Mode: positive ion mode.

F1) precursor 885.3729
strong (>30%): 119.055 649.211 [C31H37O15+] 689.247 [C27H45O20+ loss of C15H16] 767.294 807.325 [C36H55O20+ loss of C6H6] 885.373 [C42H61O20+ (precursor)]
medium (5-30%): 91.019 120.059 377.047 455.097 [C23H19O10+] 495.126 571.163 650.214 690.247 729.277 768.297 808.330 809.331
ID: Ion formula probably C42H61O20+. Another ion of the same compound would help confirm this. (p = 0.63). Eluted at 397 s.

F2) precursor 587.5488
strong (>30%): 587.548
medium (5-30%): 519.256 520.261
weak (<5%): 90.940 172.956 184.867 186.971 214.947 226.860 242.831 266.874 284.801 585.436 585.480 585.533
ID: Likely inorganic or metal-containing ion. A better scan would help confirm this. (p = 0.76). Eluted at 424 s.

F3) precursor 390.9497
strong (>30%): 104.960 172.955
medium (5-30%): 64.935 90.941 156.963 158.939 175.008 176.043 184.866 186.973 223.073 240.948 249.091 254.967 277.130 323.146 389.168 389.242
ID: Likely inorganic or metal-containing ion. (p = 0.80). Eluted at 454 s.

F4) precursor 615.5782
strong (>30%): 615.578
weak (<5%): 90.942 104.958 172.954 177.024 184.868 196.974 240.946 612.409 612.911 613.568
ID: Likely inorganic or metal-containing ion. (p = 0.65). Eluted at 530 s.

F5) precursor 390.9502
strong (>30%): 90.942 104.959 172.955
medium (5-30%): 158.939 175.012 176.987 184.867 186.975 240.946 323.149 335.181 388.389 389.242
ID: Likely inorganic or metal-containing ion. (p = 0.80). Eluted at 548 s.

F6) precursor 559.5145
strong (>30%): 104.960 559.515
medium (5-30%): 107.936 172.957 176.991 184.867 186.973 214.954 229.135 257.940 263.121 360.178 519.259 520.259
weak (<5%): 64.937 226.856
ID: Likely inorganic or metal-containing ion. (p = 0.80). Eluted at 551 s.

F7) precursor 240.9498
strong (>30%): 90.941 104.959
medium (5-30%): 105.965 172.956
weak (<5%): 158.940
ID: Likely inorganic or metal-containing ion. (p = 0.80). Eluted at 560 s.

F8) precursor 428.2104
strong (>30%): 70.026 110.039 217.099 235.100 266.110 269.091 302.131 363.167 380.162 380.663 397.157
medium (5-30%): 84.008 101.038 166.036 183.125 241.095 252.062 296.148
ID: Probably not a sample metabolite as such: calcium adduct ion, CaC17H39NO6Cl+. (p = 0.59). Eluted at 569 s.

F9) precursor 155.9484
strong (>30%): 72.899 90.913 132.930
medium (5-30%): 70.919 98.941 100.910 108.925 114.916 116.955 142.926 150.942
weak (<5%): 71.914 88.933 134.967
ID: Likely inorganic or metal-containing ion. (p = 0.80). Eluted at 573 s.

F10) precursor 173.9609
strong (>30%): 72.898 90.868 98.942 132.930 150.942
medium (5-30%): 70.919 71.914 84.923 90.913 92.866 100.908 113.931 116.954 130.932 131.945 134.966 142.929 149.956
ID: Likely inorganic or metal-containing ion. (p = 0.80). Eluted at 575 s.

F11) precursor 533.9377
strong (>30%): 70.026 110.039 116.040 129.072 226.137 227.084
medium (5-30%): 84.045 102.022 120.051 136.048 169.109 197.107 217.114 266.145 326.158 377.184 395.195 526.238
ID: By mass alone: 84.045 C4H6NO+. Often a marker: 84.045 (glutamate or glutamine fragment); isomers are possible. Eluted at 577 s.

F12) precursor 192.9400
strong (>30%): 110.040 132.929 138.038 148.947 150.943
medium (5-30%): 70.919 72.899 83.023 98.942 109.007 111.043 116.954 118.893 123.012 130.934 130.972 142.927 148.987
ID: Likely inorganic or metal-containing ion. (p = 0.80). Eluted at 580 s.

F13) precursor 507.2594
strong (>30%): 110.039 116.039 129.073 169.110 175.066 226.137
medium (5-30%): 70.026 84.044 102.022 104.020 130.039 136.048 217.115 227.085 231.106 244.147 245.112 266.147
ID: By mass alone: 84.044 C4H6NO+. Often a marker: 84.044 (glutamate or glutamine fragment); isomers are possible. Eluted at 585 s.

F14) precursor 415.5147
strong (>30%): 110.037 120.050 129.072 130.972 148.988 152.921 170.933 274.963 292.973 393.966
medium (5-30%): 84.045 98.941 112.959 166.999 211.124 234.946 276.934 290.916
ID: Likely inorganic or metal-containing ion. (p = 0.65). Eluted at 593 s.

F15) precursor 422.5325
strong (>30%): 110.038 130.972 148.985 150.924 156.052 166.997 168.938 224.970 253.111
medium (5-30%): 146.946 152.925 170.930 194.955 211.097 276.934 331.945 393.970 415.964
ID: Likely inorganic or metal-containing ion. A better scan would help confirm this. (p = 0.78). Eluted at 598 s.

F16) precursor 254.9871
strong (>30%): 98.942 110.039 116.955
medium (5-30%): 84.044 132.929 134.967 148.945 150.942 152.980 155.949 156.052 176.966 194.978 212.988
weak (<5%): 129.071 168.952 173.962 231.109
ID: Likely inorganic or metal-containing ion. (p = 0.80). Eluted at 599 s.

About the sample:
Sample origin: Paenibacillus
Mass spectrometer: impact HD
Treatment: coffee extract
Time: 48 h
Material: bacterial culture extract
Medium: BHI
Dataset: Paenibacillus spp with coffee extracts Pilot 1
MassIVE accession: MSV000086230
